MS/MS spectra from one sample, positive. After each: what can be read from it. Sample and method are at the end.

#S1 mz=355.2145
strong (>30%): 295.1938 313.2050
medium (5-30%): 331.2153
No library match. No confident formula. Losses from the precursor: C2H2O to 313.2050, C2H4O2 to 295.1938. Eluted at 2.3 min.

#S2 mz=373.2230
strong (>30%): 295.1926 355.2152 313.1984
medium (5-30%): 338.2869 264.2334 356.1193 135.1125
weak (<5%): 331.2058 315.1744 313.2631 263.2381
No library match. No confident formula. Losses from the precursor: H2O to 355.2152. Fragments with one fitting formula: 135.1125 C5H15N2O2+. Eluted at 2.3 min.

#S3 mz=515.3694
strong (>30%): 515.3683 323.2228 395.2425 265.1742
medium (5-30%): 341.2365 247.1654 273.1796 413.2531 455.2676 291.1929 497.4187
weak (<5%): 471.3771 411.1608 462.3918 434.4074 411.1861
Ion formula probably C30H52NaO5+. A better scan would help confirm this. Eluted at 2.3 min.

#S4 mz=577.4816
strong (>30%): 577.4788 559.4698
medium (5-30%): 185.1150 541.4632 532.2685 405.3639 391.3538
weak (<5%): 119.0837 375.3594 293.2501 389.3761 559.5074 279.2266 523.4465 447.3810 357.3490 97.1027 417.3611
Ion formula probably C36H65O5+. A better scan would help confirm this. Eluted at 2.3 min.

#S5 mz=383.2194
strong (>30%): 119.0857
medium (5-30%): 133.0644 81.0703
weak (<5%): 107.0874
Ion formula probably C24H31O4+. A better scan would help confirm this. Eluted at 2.3 min.

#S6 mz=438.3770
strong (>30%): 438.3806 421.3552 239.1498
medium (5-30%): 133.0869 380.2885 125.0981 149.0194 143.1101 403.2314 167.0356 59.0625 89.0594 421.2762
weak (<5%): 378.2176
C23H52NO6+; most likely C23H48O6 as [M+NH4]+. No structure assigned. Likely class: Organooxygen compounds. A better scan would help confirm this. Eluted at 2.3 min.
Ranked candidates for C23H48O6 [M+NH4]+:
2-[2-[2-[2-(2-tridecoxyethoxy)ethoxy]ethoxy]ethoxy]ethanol, CCCCCCCCCCCCCOCCOCCOCCOCCOCCO 34%
not listed 66%

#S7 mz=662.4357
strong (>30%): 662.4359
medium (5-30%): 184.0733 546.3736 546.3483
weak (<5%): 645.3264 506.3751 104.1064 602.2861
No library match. Candidate ion formulas, none certain: C34H65NO9P+ (82% of fragment height). Fragments with one fitting formula: 104.1064 C5H14NO+. Eluted at 2.4 min.

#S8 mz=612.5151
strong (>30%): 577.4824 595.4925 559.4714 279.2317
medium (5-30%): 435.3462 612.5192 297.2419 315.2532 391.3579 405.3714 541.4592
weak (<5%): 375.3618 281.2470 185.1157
Assigned ions: 595.4925 C36H67O6+, 577.4824 C36H65O5+, 559.4714 C36H63O4+, 279.2317 C18H31O2+. C36H70NO6+; most likely C36H66O6 as [M+NH4]+. No structure assigned. Eluted at 2.5 min.

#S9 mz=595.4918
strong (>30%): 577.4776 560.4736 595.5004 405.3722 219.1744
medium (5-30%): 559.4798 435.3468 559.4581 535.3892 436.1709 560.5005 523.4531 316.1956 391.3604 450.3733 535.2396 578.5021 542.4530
Ion formula probably C36H67O6+. Eluted at 2.6 min.

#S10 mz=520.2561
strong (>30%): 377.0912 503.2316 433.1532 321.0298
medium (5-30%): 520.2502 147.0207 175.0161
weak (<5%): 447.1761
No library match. No confident formula. Losses from the precursor: NH3 to 503.2316. Eluted at 2.6 min.

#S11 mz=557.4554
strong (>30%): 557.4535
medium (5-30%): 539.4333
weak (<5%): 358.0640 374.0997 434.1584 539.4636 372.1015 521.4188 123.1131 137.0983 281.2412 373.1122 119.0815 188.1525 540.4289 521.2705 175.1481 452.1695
Ion formula probably C36H61O4+. A better scan would help confirm this. Eluted at 2.6 min.

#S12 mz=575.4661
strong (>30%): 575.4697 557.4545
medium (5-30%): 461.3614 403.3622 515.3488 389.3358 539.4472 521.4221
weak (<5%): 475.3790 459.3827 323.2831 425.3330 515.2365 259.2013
Ion formula probably C36H63O5+. A better scan would help confirm this. Eluted at 2.6 min.

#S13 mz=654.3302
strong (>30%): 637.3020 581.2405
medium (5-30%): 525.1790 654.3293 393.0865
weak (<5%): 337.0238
[M+NH4]+ of C33H50O8P2; best candidate, uncertain: CC(C)(C)c1ccc(OP2(=O)OCC3(CO2)COP(=O)(Oc2ccc(C(C)(C)C)cc2C(C)(C)C)OC3)c(C(C)(C)C)c1. Eluted at 2.6 min.
Ranked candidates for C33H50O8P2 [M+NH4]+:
CC(C)(C)c1ccc(OP2(=O)OCC3(CO2)COP(=O)(Oc2ccc(C(C)(C)C)cc2C(C)(C)C)OC3)c(C(C)(C)C)c1 63%
not listed 37%

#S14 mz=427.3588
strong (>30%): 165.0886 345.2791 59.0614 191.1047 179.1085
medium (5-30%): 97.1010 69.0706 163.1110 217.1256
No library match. No confident formula. Fragments with one fitting formula: 97.1010 C7H13+, 69.0706 C5H9+, 59.0614 C2H7N2+. Eluted at 2.6 min.

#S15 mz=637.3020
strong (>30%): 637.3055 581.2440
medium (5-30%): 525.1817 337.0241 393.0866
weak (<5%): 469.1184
Ion formula probably C33H51O8P2+. Another ion of the same compound would help confirm this. Eluted at 2.6 min.

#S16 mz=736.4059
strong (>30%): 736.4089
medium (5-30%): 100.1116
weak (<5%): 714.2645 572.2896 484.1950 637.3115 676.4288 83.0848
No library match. No confident formula. Fragments with one fitting formula: 100.1116 C6H14N+, 83.0848 C6H11+. Eluted at 2.6 min.

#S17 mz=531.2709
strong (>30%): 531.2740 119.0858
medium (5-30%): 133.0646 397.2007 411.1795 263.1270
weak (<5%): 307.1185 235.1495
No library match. Candidate ion formulas, none certain: C25H43N2O8S+ (94% of fragment height). Fragments with one fitting formula: 119.0858 C9H11+. Eluted at 2.8 min.

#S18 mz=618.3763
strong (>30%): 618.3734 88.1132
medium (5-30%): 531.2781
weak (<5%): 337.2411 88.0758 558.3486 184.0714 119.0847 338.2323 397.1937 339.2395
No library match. No confident formula. Fragments with one fitting formula: 119.0847 C9H11+, 88.0758 C4H10NO+. Eluted at 2.9 min.

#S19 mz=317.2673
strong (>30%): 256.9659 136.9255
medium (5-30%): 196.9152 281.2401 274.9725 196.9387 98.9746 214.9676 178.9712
C18H37O4+; most likely C18H36O4 as [M+H]+. No structure assigned. Some main peaks are unassigned, so the spectrum may be mixed. Eluted at 2.9 min.

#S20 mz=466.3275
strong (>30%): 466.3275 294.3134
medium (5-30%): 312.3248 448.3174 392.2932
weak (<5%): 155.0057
The ion is C23H49NO6P+. A better scan would help confirm this. Eluted at 2.9 min.

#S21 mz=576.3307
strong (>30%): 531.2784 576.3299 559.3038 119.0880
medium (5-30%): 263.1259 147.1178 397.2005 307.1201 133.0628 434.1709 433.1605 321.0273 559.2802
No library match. Candidate ion formulas, none certain: C30H51NNaO6S+ (88% of fragment height). Losses from the precursor: NH3 to 559.3038. Fragments with one fitting formula: 147.1178 C11H15+. Eluted at 2.9 min.

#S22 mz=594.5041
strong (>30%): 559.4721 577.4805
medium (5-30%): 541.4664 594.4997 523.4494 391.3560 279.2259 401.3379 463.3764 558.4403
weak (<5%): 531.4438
Fragments: 577.4805 C36H65O5+, 559.4721 C36H63O4+, 523.4494 C36H59O2+. C36H68NO5+; most likely C36H64O5 as [M+NH4]+. No structure assigned. Eluted at 2.9 min.

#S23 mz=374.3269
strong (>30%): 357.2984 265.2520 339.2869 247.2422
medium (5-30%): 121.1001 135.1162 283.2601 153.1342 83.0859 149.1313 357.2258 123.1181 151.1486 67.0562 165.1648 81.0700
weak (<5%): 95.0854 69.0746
Likely the lipid MG 18:1 (C21H40O4, [M+NH4]+). Eluted at 3.0 min.

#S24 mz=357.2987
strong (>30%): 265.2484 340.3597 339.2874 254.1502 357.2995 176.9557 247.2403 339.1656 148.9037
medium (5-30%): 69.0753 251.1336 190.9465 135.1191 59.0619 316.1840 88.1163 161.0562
Ion formula probably C21H41O4+. Eluted at 3.0 min.

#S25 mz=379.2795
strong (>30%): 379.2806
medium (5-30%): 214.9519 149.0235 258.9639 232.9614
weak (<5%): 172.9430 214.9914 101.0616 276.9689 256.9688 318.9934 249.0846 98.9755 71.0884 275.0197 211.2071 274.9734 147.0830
The ion is C21H40NaO4+. Another ion of the same compound would help confirm this. Eluted at 3.0 min.

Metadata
Organism: Homo sapiens
Material: plasma
Clinical group: control
Project: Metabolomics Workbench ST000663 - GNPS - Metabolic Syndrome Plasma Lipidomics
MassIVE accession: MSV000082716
